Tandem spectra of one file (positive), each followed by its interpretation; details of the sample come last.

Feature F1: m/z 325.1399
>33% at m/z 325.1407 [C15H21N2O6+ precursor].
8-33% at m/z 125.0600 [C7H9O2+] 265.1196 [C13H17N2O4+ (C2H4O2 lost)] 275.1055 279.1341 [C14H19N2O4+ (CH2O2 lost)] 293.1142 [C14H17N2O5+ (CH4O lost)] 293.1517 307.1292 [C15H19N2O5+ (H2O lost)] 307.1674 308.1143 [C15H18NO6+ (NH3 lost)].
<8% at m/z 124.0760 [C7H10NO+] 176.1075 [C11H14NO+] 201.0918 [C13H13O2+] 204.1028 [C12H14NO2+] 219.1134 [C12H15N2O2+] 220.0975 [C12H14NO3+] 247.1080 [C13H15N2O3+ (C2H6O3 lost)] 248.0928 [C13H14NO4+ (C2H7NO2 lost)] 248.1288 [C14H18NO3+ (CH3NO3 lost)] 251.1024 [C12H15N2O4+ (C3H6O2 lost)] 261.1241 [C14H17N2O3+ (CH2O2 + H2O lost)] 262.1086 [C14H16NO4+ (CH5NO2 lost)] 275.1377 280.1185 [C14H18NO5+ (CH3NO lost)] 289.1106 290.1008 297.1448 [C14H21N2O5+ (CO lost)] 308.1501.
Identity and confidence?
Composition C15H21N2O6+; not identified further. A better scan would help confirm this. Elutes at 179 s.

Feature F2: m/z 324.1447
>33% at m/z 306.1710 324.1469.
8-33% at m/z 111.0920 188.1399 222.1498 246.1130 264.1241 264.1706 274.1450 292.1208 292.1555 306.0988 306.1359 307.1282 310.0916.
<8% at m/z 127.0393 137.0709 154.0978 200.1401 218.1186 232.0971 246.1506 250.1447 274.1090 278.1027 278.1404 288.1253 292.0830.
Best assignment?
Ion formula probably C16H22NO6+. Elutes at 180 s.

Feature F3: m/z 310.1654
>33% at m/z 310.1662 [C16H24NO5+ precursor].
8-33% at m/z 278.0990 292.1197 292.1557 [C16H22NO4+ (H2O lost)].
<8% at m/z 105.0703 [C8H9+] 134.0603 [C8H8NO+] 152.0712 [C8H10NO2+] 190.0865 [C11H12NO2+] 192.1026 [C11H14NO2+] 204.1027 [C12H14NO2+] 218.0819 218.1183 [C13H16NO2+ (C3H8O3 lost)] 222.1140 232.0971 [C13H14NO3+ (C3H10O2 lost)] 232.1342 [C14H18NO2+ (C2H6O3 lost)] 236.1278 [C13H18NO3+ (C3H6O2 lost)] 246.0775 246.1134 [C14H16NO3+ (C2H8O2 lost)] 248.1291 [C14H18NO3+ (C2H6O2 lost)] 250.1065 250.1440 [C14H20NO3+ (C2H4O2 lost)] 260.0916 264.1224 [C14H18NO4+ (C2H6O lost)] 264.1601 [C15H22NO3+ (CH2O2 lost)] 274.1089 292.1911 293.1125 293.1477.
Annotation?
Ion formula probably C16H24NO5+. Elutes at 182 s.

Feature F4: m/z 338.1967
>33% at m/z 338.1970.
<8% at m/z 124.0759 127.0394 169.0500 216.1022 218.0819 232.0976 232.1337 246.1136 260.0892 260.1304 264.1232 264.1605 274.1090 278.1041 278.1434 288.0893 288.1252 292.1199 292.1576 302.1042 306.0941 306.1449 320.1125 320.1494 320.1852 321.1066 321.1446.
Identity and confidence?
Ion formula probably C18H28NO5+. A better scan would help confirm this. Elutes at 183 s.

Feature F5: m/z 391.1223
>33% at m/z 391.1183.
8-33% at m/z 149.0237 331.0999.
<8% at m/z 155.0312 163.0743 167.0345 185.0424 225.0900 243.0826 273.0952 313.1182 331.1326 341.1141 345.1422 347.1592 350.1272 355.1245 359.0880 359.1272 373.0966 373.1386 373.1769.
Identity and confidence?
Formula candidates: C14H24NaO11+, score 0.15. Elutes at 184 s.

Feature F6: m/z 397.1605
>33% at m/z 397.1614 [C18H25N2O8+ precursor].
8-33% at m/z 305.1126 [C15H17N2O5+ (C3H8O3 lost)] 319.0905 319.1292 [C16H19N2O5+ (C2H6O3 lost)] 333.1055 334.1317 337.1402 [C16H21N2O6+ (C2H4O2 lost)] 347.1238 [C17H19N2O6+ (CH6O2 lost)] 351.1165 361.1342 365.0970 365.1348 [C17H21N2O7+ (CH4O lost)] 379.1031 379.1516 [C18H23N2O7+ (H2O lost)] 380.1386.
<8% at m/z 110.0601 [C6H8NO+] 124.0760 [C7H10NO+] 168.0659 [C8H10NO3+] 227.1074 [C15H15O2+] 229.0868 [C14H13O3+] 248.0925 [C13H14NO4+] 273.0824 320.1151 323.1253 [C15H19N2O6+ (C3H6O2 lost)] 329.1129 [C17H17N2O5+ (CH8O3 lost)] 337.1012 351.1548 [C17H23N2O6+ (CH2O2 lost)] 379.1872.
Which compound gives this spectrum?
Ion formula probably C18H25N2O8+. Another ion of the same compound would help confirm this. Elutes at 185 s.

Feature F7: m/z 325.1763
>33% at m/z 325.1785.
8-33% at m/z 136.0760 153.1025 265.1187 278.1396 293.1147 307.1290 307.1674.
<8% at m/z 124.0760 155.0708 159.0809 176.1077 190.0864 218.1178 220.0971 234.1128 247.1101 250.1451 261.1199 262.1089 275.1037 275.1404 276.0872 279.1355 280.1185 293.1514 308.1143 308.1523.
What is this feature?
Neutral losses: CH4O to 293.1514, C2H6O to 279.1355, C2H5NO2 to 250.1451, C3H9NO2 to 234.1128. Small ions: 155.0708 C8H11O3+, 153.1025 C8H13N2O+, 136.0760 C8H10NO+, 124.0760 C7H10NO+. Elutes at 185 s.

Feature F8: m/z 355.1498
>33% at m/z 337.1393 [C16H21N2O6+ (H2O lost)] 355.1511 [C16H23N2O7+ precursor].
8-33% at m/z 277.1185 [C14H17N2O4+ (C2H6O3 lost)] 278.1034 [C14H16NO5+ (C2H7NO2 lost)] 295.1292 [C14H19N2O5+ (C2H4O2 lost)] 305.1135 [C15H17N2O5+ (CH6O2 lost)] 305.1502 309.1449 [C15H21N2O5+ (CH2O2 lost)] 310.1294 [C15H20NO6+ (CH3NO lost)] 320.1156 323.1248 [C15H19N2O6+ (CH4O lost)] 323.1620 337.1777 338.1259.
<8% at m/z 147.0805 [C10H11O+] 203.1072 [C13H15O2+] 231.1033 232.0976 [C13H14NO3+] 239.1407 249.1225 263.1019 281.1144 [C13H17N2O5+ (C3H6O2 lost)] 291.1289 292.1187 [C15H18NO5+ (CH5NO2 lost)] 309.1081 [C14H17N2O6+ (C2H6O lost)] 319.1232 337.0977 338.1638.
Which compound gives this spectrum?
Ion formula probably C16H23N2O7+. Elutes at 185 s.

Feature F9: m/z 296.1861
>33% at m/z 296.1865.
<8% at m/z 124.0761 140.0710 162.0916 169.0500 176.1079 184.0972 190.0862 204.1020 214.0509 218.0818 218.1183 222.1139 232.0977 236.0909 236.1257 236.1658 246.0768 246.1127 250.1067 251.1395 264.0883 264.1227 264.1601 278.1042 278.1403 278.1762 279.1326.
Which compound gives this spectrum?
Ion formula probably C16H26NO4+. Elutes at 186 s.

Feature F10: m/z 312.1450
>33% at m/z 312.1482 [C15H22NO6+ precursor].
8-33% at m/z 139.0392 [C7H7O3+] 153.0549 [C8H9O3+] 161.0963 [C11H13O+] 189.0912 [C12H13O2+] 206.1162 213.0765 [C10H13O5+ (C5H9NO lost)] 217.0858 [C13H13O3+ (C2H9NO3 lost)] 220.0981 [C12H14NO3+ (C3H8O3 lost)] 220.1337 [C13H18NO2+ (C2H4O4 lost)] 234.1114 238.1448 [C13H20NO3+ (C2H2O3 lost)] 248.1297 252.0850 252.1230 [C13H18NO4+ (C2H4O2 lost)] 266.1004 266.1386 [C14H20NO4+ (CH2O2 lost)] 277.1089 280.0833 280.1199 280.1554 294.0978 294.1357 294.1715 295.1284.
<8% at m/z 111.0444 [C6H7O2+] 224.1287 [C12H18NO3+ (C3H4O3 lost)] 262.1090.
What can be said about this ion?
Composition C15H22NO6+; not identified further. A better scan would help confirm this. Elutes at 187 s.

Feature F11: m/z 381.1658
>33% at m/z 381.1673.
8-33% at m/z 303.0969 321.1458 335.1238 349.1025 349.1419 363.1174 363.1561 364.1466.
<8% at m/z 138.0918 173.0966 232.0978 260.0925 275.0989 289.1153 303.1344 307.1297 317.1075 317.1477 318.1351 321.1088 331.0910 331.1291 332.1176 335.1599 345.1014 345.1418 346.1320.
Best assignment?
Neutral losses: H2O to 363.1561, CH2O2 to 335.1599, C2H6O to 335.1238, C2H4O2 to 321.1458. Small ions: 138.0918 C8H12NO+. Elutes at 187 s.

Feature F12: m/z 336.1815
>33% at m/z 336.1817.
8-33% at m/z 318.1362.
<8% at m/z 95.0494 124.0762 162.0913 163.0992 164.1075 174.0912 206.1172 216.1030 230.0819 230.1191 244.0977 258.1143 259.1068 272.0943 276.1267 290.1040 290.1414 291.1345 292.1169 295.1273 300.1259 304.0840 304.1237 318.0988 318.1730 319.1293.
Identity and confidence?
Ion formula probably C18H26NO5+. A better scan would help confirm this. Elutes at 189 s.

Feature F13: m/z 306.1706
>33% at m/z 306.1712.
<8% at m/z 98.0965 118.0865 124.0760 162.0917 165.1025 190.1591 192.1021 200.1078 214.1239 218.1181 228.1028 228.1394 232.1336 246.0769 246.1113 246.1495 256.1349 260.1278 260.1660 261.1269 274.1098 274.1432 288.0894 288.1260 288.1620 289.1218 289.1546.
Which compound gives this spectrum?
Ion formula probably C17H24NO4+. Elutes at 192 s.

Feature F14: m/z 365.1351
>33% at m/z 365.1320 [C17H21N2O7+ precursor].
8-33% at m/z 287.1018 287.1386 [C16H19N2O3+ (CH2O4 lost)] 301.1148 305.1134 [C15H17N2O5+ (C2H4O2 lost)] 305.1505 315.1013 315.1288 319.1271 333.1086 [C16H17N2O6+ (CH4O lost)] 333.1458 347.1229 347.1614 348.1533.
<8% at m/z 119.0857 [C9H11+] 124.0758 [C7H10NO+] 136.0759 [C8H10NO+] 189.0914 [C12H13O2+] 259.1053 [C11H17NO6+•] 260.0923 [C14H14NO4+] 273.1222 288.1242 [C16H18NO4+ (CH3NO3 lost)] 291.1333 [C15H19N2O4+ (C2H2O3 lost)] 319.1656 321.1451 [C16H21N2O5+ (CO2 lost)] 329.1087 348.1111 351.1185 [C16H19N2O7+ (CH2 lost)].
Identity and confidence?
Ion formula probably C17H21N2O7+. Another ion of the same compound would help confirm this. Elutes at 193 s.

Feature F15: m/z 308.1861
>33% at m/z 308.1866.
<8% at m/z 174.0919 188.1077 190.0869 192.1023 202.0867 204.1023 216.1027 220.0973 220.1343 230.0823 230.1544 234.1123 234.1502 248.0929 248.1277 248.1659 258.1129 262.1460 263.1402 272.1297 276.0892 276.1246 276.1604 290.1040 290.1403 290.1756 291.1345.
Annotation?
Ion formula probably C17H26NO4+. Elutes at 195 s.

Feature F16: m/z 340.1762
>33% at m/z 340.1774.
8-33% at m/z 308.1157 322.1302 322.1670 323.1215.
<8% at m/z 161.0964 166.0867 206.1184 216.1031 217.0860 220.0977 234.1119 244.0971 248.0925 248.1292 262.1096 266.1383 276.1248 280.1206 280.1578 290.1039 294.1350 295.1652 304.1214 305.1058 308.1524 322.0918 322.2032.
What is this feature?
Ion formula probably C17H26NO6+. Another ion of the same compound would help confirm this. Elutes at 195 s.

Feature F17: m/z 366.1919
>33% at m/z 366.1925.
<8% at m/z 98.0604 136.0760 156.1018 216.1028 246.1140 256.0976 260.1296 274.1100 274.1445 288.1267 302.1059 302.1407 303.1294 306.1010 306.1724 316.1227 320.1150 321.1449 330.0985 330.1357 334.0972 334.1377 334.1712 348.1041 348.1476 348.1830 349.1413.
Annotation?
Small ions: 136.0760 C8H10NO+, 98.0604 C5H8NO+. Elutes at 195 s.

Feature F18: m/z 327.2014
>33% at m/z 89.0599 [C4H9O2+] 133.0861 [C6H13O3+].
8-33% at m/z 177.1125 [C8H17O4+] 310.1290 327.1982 [C14H31O8+ precursor].
<8% at m/z 87.0444 107.0705 267.1357 291.1290 292.1204 295.1304 309.1057 309.1457.
What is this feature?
[M+H]+ of C14H30O8; a weak lead is heptaethylene glycol, OCCOCCOCCOCCOCCOCCOCCO or something close to it. Elutes at 196 s.
Possible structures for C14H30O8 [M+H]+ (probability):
- heptaethylene glycol, OCCOCCOCCOCCOCCOCCOCCO (0.14)
- other (0.86)

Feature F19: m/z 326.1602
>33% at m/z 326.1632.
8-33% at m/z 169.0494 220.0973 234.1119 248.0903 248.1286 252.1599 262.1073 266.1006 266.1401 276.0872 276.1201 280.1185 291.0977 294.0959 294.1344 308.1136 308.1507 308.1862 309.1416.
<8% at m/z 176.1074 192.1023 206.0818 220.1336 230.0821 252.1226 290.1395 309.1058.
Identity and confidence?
Neutral losses: H2O to 308.1507, CH4O to 294.1344, C2H6O to 280.1185, C2H4O2 to 266.1401. Elutes at 197 s.

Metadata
Source given for the study: environmental samples
Instrument: Q Exactive
Sample: material: dissolved organic matter from seawater (PPL extract); setting: Station M; method: C18 reverse phase, Q Exactive, positive ESI; extract: solid phase extraction (PPL), methanol
Data set: Lab ETNP 2017 and 2018
Tags: DOM, marine metabolomes
